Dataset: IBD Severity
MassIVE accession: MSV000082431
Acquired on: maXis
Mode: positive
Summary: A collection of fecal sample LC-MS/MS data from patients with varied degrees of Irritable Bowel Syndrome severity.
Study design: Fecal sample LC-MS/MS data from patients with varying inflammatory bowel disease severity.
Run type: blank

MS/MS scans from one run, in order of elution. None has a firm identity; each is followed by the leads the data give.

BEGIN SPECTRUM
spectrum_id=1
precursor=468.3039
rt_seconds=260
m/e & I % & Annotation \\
95.0609 & 13 & C5H7N2+ \\
109.1007 & 13 & C8H13+ \\
110.0708 & 100 & C5H8N3+ \\
111.0750 & 15 &  \\
156.0751 & 90 & C6H10N3O2+ \\
166.0858 & 7 & C9H12NO2+ \\
180.0994 & 93 & C10H14NO2+ \\
277.2152 & 9 & C18H29O2+ \\
345.1787 & 57 &  \\
347.1542 & 8 &  \\
422.2993 & 50 & C23H40N3O4+ (CH2O2 lost) \\
423.2980 & 20 &  \\
424.3191 & 9 &  \\
468.3029 & 89 & C24H42N3O6+ precursor \\
END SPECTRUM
Ion C24H42N3O6+, likely [M+H]+ of C24H41N3O6; structure open.
Ranked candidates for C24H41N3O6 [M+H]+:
CCCCCCCCC1OOC(CCCCCCCC(=O)NC(Cc2cnc[nH]2)C(=O)O)O1 (in silico) 11%
none of these 89%

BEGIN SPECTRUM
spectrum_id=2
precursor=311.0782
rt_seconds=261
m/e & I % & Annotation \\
92.0490 & 45 & C6H6N+ from *c1ccc(N)cc1 \\
108.0445 & 61 & C6H6NO+ \\
126.0701 & 5 &  \\
127.0486 & 6 & C5H7N2O2+ \\
141.0534 & 12 & C7H9O3+ \\
154.0621 & 31 &  \\
155.0687 & 5 & C8H11O3+ \\
156.0108 & 19 & C6H6NO2S+ from *S(=O)(=O)c1ccc(N)cc1 \\
156.0773 & 100 &  \\
157.0779 & 5 &  \\
173.0599 & 13 &  \\
218.0220 & 5 & C6H8N3O4S+ from *S(=O)(=O)Nc1cc(OC)nc(OC)n1 \\
230.0792 & 8 &  \\
245.1036 & 6 & C12H13N4O2+ (H2O2S lost) \\
END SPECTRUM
Likely Sulfadimethoxine, COc1cc(NS(=O)(=O)c2ccc(N)cc2)nc(OC)n1 (C12H14N4O4S, [M+H]+). Likely class: Benzene and substituted derivatives.
Ranked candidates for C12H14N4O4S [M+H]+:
Sulfadimethoxine, COc1cc(NS(=O)(=O)c2ccc(N)cc2)nc(OC)n1 76%
sulphamoprine, COc1cc(OC)nc(NS(=O)(=O)c2ccc(N)cc2)n1 9%
Sulfadoxine, COc1ncnc(NS(=O)(=O)c2ccc(N)cc2)c1OC 5%
none of these 10%

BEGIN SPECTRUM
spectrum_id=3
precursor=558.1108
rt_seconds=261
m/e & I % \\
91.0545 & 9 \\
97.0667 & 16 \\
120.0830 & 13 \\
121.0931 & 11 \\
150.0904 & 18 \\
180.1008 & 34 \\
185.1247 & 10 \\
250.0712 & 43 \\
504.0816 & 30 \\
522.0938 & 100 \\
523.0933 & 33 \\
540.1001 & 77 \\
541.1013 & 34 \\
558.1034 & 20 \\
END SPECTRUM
Ranked ion formulas (unconfirmed): C23H23F3N3O8S+ (score 0.21, explains 82%). Precursor loses H2O to 540.1001, 3 H2O to 504.0816. Fragments with one fitting formula: 91.0545 C7H7+.

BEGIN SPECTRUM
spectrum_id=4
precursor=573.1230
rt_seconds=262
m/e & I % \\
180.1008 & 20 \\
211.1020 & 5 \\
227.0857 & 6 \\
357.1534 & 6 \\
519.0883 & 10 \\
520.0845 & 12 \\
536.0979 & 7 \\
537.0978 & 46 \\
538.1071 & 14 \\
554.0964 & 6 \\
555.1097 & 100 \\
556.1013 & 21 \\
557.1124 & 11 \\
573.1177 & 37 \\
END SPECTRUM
Ranked ion formulas (unconfirmed): C25H22FN4O11+ (score 0.20, explains 82%). Precursor loses H2O to 555.1097, 3 H2O to 519.0883.

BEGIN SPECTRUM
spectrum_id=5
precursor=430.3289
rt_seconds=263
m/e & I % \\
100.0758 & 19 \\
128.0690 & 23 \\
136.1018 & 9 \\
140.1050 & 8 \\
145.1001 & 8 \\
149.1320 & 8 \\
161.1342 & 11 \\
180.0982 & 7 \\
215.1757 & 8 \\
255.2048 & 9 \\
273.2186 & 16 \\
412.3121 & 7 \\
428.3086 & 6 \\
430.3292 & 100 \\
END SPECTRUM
Ion formula probably C27H44NO3+.

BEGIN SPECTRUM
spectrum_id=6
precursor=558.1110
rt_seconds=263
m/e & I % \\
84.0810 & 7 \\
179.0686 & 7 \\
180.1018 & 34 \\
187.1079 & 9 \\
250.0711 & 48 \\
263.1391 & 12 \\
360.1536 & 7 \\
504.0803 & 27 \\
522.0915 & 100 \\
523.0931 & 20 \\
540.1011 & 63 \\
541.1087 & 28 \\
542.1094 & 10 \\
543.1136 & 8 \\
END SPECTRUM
Precursor loses H2O to 540.1011, 2 H2O to 522.0915, 3 H2O to 504.0803. Fragments with one fitting formula: 84.0810 C5H10N+.

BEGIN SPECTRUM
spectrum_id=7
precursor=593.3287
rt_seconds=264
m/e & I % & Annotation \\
126.0913 & 13 & C7H12NO+ \\
180.1009 & 50 & C10H14NO2+ \\
301.1416 & 10 &  \\
343.1607 & 62 &  \\
344.1695 & 100 &  \\
345.1745 & 87 & C14H25N4O6+ \\
346.1733 & 10 &  \\
445.2389 & 8 &  \\
468.2437 & 73 & C26H34N3O5+ \\
469.2482 & 38 & C30H33N2O3+ \\
470.2541 & 29 &  \\
471.2662 & 9 &  \\
591.3137 & 15 &  \\
593.3320 & 92 & C33H45N4O6+ precursor \\
END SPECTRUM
Ion C33H45N4O6+, likely [M+H]+ of C33H44N4O6; structure open.
Ranked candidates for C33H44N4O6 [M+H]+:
CCC1=C(C)C(=O)NC1CC1=NC(=Cc2[nH]c(CC3NC(=O)C(CC)C3C)c(C)c2CCC(=O)O)C(CCC(=O)O)=C1C (in silico) 12%
CCC=C(C)C(Cc1[nH]c(C=C2N=C(CC3NC(=O)C(C)=C3CC)C(C)=C2CCC(=O)O)c(CCC(=O)O)c1C)NC=O 4%
none of these 84%

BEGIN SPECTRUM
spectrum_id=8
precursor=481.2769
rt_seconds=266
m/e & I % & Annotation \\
133.1011 & 55 & C10H13+ \\
145.0992 & 86 & C11H13+ \\
157.1003 & 65 & C12H13+ \\
159.1166 & 68 & C12H15+ \\
171.1160 & 97 & C13H15+ \\
173.1321 & 77 & C13H17+ \\
187.1467 & 100 & C14H19+ \\
227.1431 & 56 & C16H19O+ \\
233.1507 & 56 & C15H21O2+ \\
243.1357 & 85 & C16H19O2+ \\
309.1827 & 79 &  \\
315.2293 & 89 & C21H31O2+ \\
327.1899 & 60 &  \\
369.2059 & 56 & C23H29O4+ \\
END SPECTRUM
Ion formula probably C26H41O8+. This ion alone may not settle the call.

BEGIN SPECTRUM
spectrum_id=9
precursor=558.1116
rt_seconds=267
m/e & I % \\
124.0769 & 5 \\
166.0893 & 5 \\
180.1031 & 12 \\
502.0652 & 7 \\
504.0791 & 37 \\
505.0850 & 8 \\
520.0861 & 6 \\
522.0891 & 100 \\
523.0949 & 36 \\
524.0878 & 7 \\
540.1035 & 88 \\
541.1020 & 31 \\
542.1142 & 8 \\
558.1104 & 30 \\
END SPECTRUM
Ranked ion formulas (unconfirmed): C19H28NO16S+ (score 0.08, explains 87%). Precursor loses H2O to 540.1035, 2 H2O to 522.0891, 3 H2O to 504.0791.

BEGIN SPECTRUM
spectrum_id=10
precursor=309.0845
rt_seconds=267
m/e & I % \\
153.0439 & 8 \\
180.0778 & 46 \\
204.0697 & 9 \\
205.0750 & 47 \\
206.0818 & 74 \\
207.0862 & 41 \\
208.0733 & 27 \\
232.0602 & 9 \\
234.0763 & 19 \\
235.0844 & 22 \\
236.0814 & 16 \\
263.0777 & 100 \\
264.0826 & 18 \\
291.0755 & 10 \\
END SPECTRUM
Ion C17H13N2O4+, likely [M+H]+ of C17H12N2O4; structure open.

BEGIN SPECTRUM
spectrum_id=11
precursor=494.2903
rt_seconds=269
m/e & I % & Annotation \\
180.1000 & 4 &  \\
396.3227 & 49 & C27H42NO+ (H2O4S lost) \\
397.3257 & 13 &  \\
414.3341 & 100 & C27H44NO2+ (SO3 lost) \\
415.3360 & 30 &  \\
416.3396 & 4 &  \\
494.2929 & 6 & C27H44NO5S+ precursor \\
END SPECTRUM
Ion C27H44NO5S+, likely [M+H]+ of C27H43NO5S; structure open.

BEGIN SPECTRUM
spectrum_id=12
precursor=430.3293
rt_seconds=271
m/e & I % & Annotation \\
100.0749 & 9 & C5H10NO+ \\
128.0700 & 71 & C6H10NO2+ \\
129.0724 & 5 &  \\
135.1139 & 3 &  \\
140.1076 & 7 & C8H14NO+ \\
145.1005 & 5 & C11H13+ \\
147.1167 & 6 & C11H15+ \\
156.1013 & 6 & C8H14NO2+ \\
159.1165 & 4 & C12H15+ \\
161.1321 & 18 & C12H17+ \\
255.2090 & 9 & C19H27+ \\
273.2170 & 8 &  \\
412.3123 & 3 &  \\
430.3287 & 100 & C27H44NO3+ precursor \\
END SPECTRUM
Ion C27H44NO3+, likely [M+H]+ of C27H43NO3; structure open.

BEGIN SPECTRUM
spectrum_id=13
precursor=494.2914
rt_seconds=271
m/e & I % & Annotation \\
396.3226 & 51 & C27H42NO+ (H2O4S lost) \\
397.3266 & 13 &  \\
414.3336 & 100 & C27H44NO2+ (SO3 lost) \\
415.3356 & 29 &  \\
416.3415 & 4 &  \\
494.2920 & 10 & C27H44NO5S+ precursor \\
END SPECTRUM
Ion C27H44NO5S+, likely [M+H]+ of C27H43NO5S; structure open.

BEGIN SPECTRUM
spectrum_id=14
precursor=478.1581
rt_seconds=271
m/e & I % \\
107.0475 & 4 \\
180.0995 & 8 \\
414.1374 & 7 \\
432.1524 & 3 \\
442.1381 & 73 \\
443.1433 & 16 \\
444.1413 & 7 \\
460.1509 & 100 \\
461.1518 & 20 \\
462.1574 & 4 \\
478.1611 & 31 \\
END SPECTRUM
Ranked ion formulas (unconfirmed): C25H24N3O7+ (score 0.44, explains 84%). Precursor loses 2 H2O to 442.1381.

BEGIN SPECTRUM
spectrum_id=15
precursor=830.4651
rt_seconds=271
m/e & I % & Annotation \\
169.1325 & 12 & C9H17N2O+ \\
180.1011 & 12 & C10H14NO2+ \\
197.1292 & 16 & C10H17N2O2+ \\
225.1210 & 18 &  \\
243.1311 & 26 &  \\
279.1330 & 100 &  \\
280.1429 & 16 & C17H18N3O+ \\
356.2168 & 74 &  \\
357.2253 & 12 &  \\
430.3270 & 30 &  \\
453.2678 & 30 &  \\
475.2549 & 42 &  \\
476.2534 & 11 &  \\
552.3293 & 27 &  \\
END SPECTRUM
Ion formula probably C41H64N7O11+.

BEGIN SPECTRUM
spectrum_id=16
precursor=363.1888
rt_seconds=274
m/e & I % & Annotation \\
108.0436 & 3 &  \\
108.0809 & 6 & C7H10N+ \\
132.0789 & 5 & C9H10N+ \\
136.0387 & 6 & C7H6NO2+ \\
150.0924 & 13 &  \\
154.0541 & 3 &  \\
168.1000 & 8 & C9H14NO2+ \\
178.0863 & 100 & C10H12NO2+ \\
186.0931 & 4 &  \\
192.1024 & 4 & C11H14NO2+ \\
196.0964 & 9 & C10H14NO3+ \\
201.1244 & 4 &  \\
220.0972 & 15 & C12H14NO3+ \\
221.1051 & 5 &  \\
END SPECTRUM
Ion formula probably C19H27N2O5+. This scan alone may not settle the call.

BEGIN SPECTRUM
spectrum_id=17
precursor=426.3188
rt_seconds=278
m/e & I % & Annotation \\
109.1025 & 14 &  \\
119.0868 & 14 &  \\
133.1000 & 22 & C10H13+ \\
135.1150 & 16 & C10H15+ \\
145.0995 & 13 & C11H13+ \\
159.1166 & 21 & C12H15+ \\
161.1320 & 14 & C12H17+ \\
173.1306 & 19 & C13H17+ \\
199.1487 & 13 & C15H19+ \\
213.1615 & 16 & C16H21+ \\
227.1771 & 14 & C17H23+ \\
355.2640 & 100 & C24H35O2+ (H9NO3 lost) \\
356.2629 & 23 &  \\
373.2741 & 13 & C24H37O3+ (2 H2O + NH3 lost) \\
END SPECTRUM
Ion C24H44NO5+, likely [M+NH4]+ of C24H40O5; structure open. Likely class: Steroids and steroid derivatives.
Ranked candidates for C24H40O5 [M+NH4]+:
CC(CCC(=O)O)C1CC(O)C2C3CCC4CC(O)CCC4(C)C3C(O)CC12C 6%
3beta,5alpha,6beta-Trihydroxycholan-24-oic Acid, CC(CCC(=O)O)C1CCC2C3CC(O)C4(O)CC(O)CCC4(C)C3CCC12C 5%
1beta,3alpha,7alpha-Trihydroxy-5beta-cholan-24-oic Acid, CC(CCC(=O)O)C1CCC2C3C(O)CC4CC(O)CC(O)C4(C)C3CCC12C 5%
CC(CCC(=O)O)C1CCC2C3C(O)CC4CC(O)CCC4(CO)C3CCC12C 4%
CC(CCC(=O)O)C1CCC2C3CCC4CC(O)CCC4(CO)C3CC(O)C12C 4%
none of these 76%

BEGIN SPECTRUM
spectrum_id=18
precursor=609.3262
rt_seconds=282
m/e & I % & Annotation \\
124.0757 & 6 & C7H10NO+ \\
180.1011 & 100 & C10H14NO2+ \\
181.1033 & 11 &  \\
182.0794 & 4 &  \\
303.1678 & 26 & C17H23N2O3+ \\
304.1725 & 5 &  \\
END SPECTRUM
Ion formula probably C33H45N4O7+. Likely class: Tetrapyrroles and derivatives.

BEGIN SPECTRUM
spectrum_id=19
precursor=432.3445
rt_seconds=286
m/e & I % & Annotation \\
107.0841 & 4 & C8H11+ \\
112.0744 & 13 & C6H10NO+ \\
133.1031 & 5 &  \\
147.1172 & 6 & C11H15+ \\
149.0971 & 11 &  \\
152.1119 & 5 &  \\
161.1301 & 11 &  \\
173.1367 & 6 &  \\
242.1197 & 8 &  \\
255.2065 & 6 &  \\
273.2267 & 9 &  \\
414.3347 & 100 & C27H44NO2+ (H2O lost) \\
415.3383 & 30 &  \\
416.3386 & 5 &  \\
END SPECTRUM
Ion formula probably C27H46NO3+.

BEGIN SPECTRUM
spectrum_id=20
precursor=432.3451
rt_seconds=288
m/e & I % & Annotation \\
84.0804 & 7 & C5H10N+ \\
112.0740 & 29 & C6H10NO+ \\
124.1130 & 7 &  \\
133.0991 & 5 & C10H13+ \\
146.0253 & 6 &  \\
151.1121 & 4 &  \\
159.1138 & 6 &  \\
161.1294 & 8 &  \\
165.0898 & 5 & C10H13O2+ \\
255.2118 & 5 &  \\
273.2168 & 15 &  \\
414.3332 & 100 & C27H44NO2+ (H2O lost) \\
415.3377 & 21 &  \\
416.3471 & 4 &  \\
END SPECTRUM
[M+H]+ of C27H45NO3; a weak lead is CC1CNC2C(C)C3C(CC4C5CCC6CC(O)CCC6(C)C5CCC43C)OC2(O)C1 or something close to it. Likely class: Steroids and steroid derivatives.
Ranked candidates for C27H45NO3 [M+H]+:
CC1CNC2C(C)C3C(CC4C5CCC6CC(O)CCC6(C)C5CCC43C)OC2(O)C1 35%
CC1CNC2(CC1O)OC1CC3C4CCC5CC(O)CCC5(C)C4CCC3(C)C1C2C 6%
Peimine, CC1CCC2N(C1)CC1C3CC4C(CC(O)C5CC(O)CCC54C)C3CCC1C2(C)O 3%
none of these 56%

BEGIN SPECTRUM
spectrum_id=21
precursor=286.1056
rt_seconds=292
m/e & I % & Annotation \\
79.0536 & 6 & C6H7+ \\
80.0536 & 6 &  \\
91.0559 & 25 &  \\
99.0807 & 7 & C6H11O+ \\
105.0687 & 100 & C8H9+ \\
108.0432 & 23 & C6H6NO+ \\
111.1019 & 6 &  \\
121.0641 & 6 & C8H9O+ \\
136.0383 & 46 & C7H6NO2+ \\
165.0532 & 24 & C9H9O3+ \\
184.0765 & 7 &  \\
246.1353 & 9 &  \\
268.1011 & 6 &  \\
270.0552 & 6 &  \\
END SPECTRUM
[M+H]+ of C16H15NO4; a weak lead is 2-hydroxy-5-(3-phenylpropanoylamino)benzoic acid, O=C(CCc1ccccc1)Nc1ccc(O)c(C(=O)O)c1 or something close to it.
Ranked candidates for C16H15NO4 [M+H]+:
2-hydroxy-5-(3-phenylpropanoylamino)benzoic acid, O=C(CCc1ccccc1)Nc1ccc(O)c(C(=O)O)c1 42%
none of these 58%

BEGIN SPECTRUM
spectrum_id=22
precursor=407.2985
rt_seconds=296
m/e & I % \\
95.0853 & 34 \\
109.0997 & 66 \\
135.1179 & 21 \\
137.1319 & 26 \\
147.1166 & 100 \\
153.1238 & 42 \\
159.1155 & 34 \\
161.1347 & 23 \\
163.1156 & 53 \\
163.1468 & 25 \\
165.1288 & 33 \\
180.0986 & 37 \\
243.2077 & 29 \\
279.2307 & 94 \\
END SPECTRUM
Fragments with one fitting formula: 147.1166 C11H15+, 137.1319 C10H17+, 95.0853 C7H11+.

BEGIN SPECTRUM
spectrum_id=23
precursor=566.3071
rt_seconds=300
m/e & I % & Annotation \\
118.0846 & 6 & C5H12NO2+ \\
132.1083 & 5 &  \\
133.1020 & 6 & C10H13+ \\
180.0993 & 15 & C8H15NNaO2+ \\
181.1044 & 6 &  \\
305.1472 & 6 & C19H22NaO2+ \\
333.1954 & 6 &  \\
482.3137 & 6 &  \\
530.2838 & 11 &  \\
548.2930 & 25 & C31H43NNaO6+ (H2O lost) \\
549.2979 & 10 &  \\
564.2617 & 5 &  \\
564.3138 & 7 &  \\
566.3075 & 100 & C31H45NNaO7+ precursor \\
END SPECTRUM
Ion C31H45NNaO7+, likely [M+Na]+ of C31H45NO7; structure open. This ion alone may not settle the call.

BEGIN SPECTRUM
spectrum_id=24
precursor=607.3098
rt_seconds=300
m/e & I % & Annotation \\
108.0801 & 8 & C7H10N+ \\
133.0669 & 7 &  \\
148.0752 & 18 & C9H10NO+ \\
166.0853 & 100 & C9H12NO2+ \\
168.0982 & 28 & C4H14N3O4+ \\
180.0971 & 7 & C5H14N3O4+ \\
208.0665 & 6 &  \\
273.1595 & 8 & C16H21N2O2+ \\
275.1709 & 7 & C11H23N4O4+ \\
291.1677 & 27 & C16H23N2O3+ \\
292.1750 & 7 & C13H26NO6+ \\
293.1924 & 8 & C14H29O6+ \\
315.0471 & 25 &  \\
325.2533 & 6 & C23H33O+ \\
END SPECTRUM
Ion formula probably C33H43N4O7+.

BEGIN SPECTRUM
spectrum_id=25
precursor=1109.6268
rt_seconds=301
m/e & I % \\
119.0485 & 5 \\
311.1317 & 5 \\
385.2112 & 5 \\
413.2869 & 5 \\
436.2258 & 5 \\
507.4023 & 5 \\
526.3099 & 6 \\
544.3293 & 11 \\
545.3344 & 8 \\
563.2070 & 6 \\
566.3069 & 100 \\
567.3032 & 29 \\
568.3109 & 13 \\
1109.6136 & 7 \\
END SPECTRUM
Composition C62H90N2NaO14+; not identified further. This ion alone may not settle the call. Some main peaks are unassigned, so the spectrum may be mixed.

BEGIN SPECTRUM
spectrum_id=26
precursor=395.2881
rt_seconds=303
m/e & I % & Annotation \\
129.0691 & 29 & C10H9+ \\
135.0801 & 32 & C9H11O+ \\
143.0851 & 32 & C11H11+ \\
147.0804 & 100 & C10H11O+ \\
151.0751 & 35 & C9H11O2+ \\
157.1019 & 33 &  \\
161.0944 & 40 & C11H13O+ \\
163.0742 & 69 & C10H11O2+ \\
175.0739 & 39 & C11H11O2+ \\
175.1117 & 66 & C12H15O+ \\
185.0961 & 39 & C13H13O+ \\
245.1886 & 42 & C17H25O+ \\
273.1848 & 32 &  \\
330.2415 & 51 & C21H32NO2+ (CH7NO2 lost) \\
END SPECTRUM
Ion formula probably C22H39N2O4+. This spectrum alone may not be enough to confirm it.

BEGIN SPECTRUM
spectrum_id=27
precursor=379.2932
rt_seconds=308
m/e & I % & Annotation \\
129.0691 & 42 & C10H9+ \\
135.0796 & 38 & C9H11O+ \\
147.0796 & 100 & C10H11O+ \\
151.0742 & 38 & C9H11O2+ \\
157.0993 & 33 & C12H13+ \\
161.0948 & 46 & C11H13O+ \\
163.0737 & 68 & C10H11O2+ \\
175.0738 & 63 & C11H11O2+ \\
175.1106 & 55 & C12H15O+ \\
185.0941 & 40 & C13H13O+ \\
203.1047 & 34 & C13H15O2+ \\
245.1870 & 50 & C17H25O+ \\
273.1828 & 33 &  \\
344.2547 & 90 & C22H34NO2+ (H2O + NH3 lost) \\
END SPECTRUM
Ion formula probably C22H39N2O3+. This scan alone may not settle the call.

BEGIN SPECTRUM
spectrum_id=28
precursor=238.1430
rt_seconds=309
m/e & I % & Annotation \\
94.0655 & 17 & C6H8N+ \\
105.0321 & 9 & C7H5O+ \\
106.0655 & 10 & C7H8N+ \\
119.0811 & 8 &  \\
120.0877 & 6 &  \\
122.0621 & 12 &  \\
122.0945 & 9 & C8H12N+ \\
123.0815 & 6 &  \\
136.1120 & 31 & C9H14N+ \\
148.0754 & 60 & C9H10NO+ (C4H10O2 lost) \\
149.0193 & 7 &  \\
161.1046 & 6 &  \\
178.1216 & 100 & C11H16NO+ (C2H4O2 lost) \\
179.1264 & 7 &  \\
END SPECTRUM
Ion C13H20NO3+, likely [M+H]+ of C13H19NO3; structure open.

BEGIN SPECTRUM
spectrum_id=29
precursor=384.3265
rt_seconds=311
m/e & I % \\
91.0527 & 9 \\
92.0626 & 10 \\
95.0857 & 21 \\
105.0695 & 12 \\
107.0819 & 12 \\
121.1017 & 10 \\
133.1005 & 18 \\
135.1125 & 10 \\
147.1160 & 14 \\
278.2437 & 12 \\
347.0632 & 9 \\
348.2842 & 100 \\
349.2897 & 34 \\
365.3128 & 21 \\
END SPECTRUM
Fragments with one fitting formula: 147.1160 C11H15+, 133.1005 C10H13+, 121.1017 C9H13+, 105.0695 C8H9+, 95.0857 C7H11+.
